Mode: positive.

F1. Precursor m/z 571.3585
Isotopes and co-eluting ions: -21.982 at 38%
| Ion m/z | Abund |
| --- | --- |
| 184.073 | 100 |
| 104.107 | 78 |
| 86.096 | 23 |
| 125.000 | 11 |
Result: Ion formula probably C30H53NO7P+. Likely class: Glycerophospholipids. The selected precursor is its M+1 isotope peak. Estimated probability 0.88. Observed at 323 s. CE 35.

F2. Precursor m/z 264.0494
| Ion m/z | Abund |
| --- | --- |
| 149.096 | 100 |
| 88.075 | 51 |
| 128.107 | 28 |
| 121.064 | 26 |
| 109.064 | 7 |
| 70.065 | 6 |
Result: The ion is C8H11KN5O3+. This ion alone may not settle the call. Some main peaks are unassigned, so the spectrum may be mixed. The spectrum may be mixed. Observed at 341 s. CE 35.

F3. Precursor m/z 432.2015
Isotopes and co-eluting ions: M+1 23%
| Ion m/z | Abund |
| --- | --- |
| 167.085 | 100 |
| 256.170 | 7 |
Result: [M]+ of C23H30NO7; probably Diphenhydramine N-glucuronide, C[N+](C)(CCOC(c1ccccc1)c1ccccc1)C1OC(C(=O)O)C(O)C(O)C1O or a near isomer. Estimated probability 0.89. Observed at 361 s. CE 35.
Candidates for C23H30NO7 [M]+, with the chance of each: 39% Diphenhydramine N-glucuronide, C[N+](C)(CCOC(c1ccccc1)c1ccccc1)C1OC(C(=O)O)C(O)C(O)C1O; 61% something else
Peak assignments: 256.170: C17H22NO+; 167.085: C13H11+

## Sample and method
Species: Homo sapiens
MS platform: Thermo Orbitrap Fusion Lumos Tribrid
Time: day 28 after CAR T infusion
Method: HILIC positive
Treatment: CD19 CAR T cell therapy
Material: bone marrow serum
Clinical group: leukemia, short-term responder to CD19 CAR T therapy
This injection: sample source: Bone marrow serum
Dataset: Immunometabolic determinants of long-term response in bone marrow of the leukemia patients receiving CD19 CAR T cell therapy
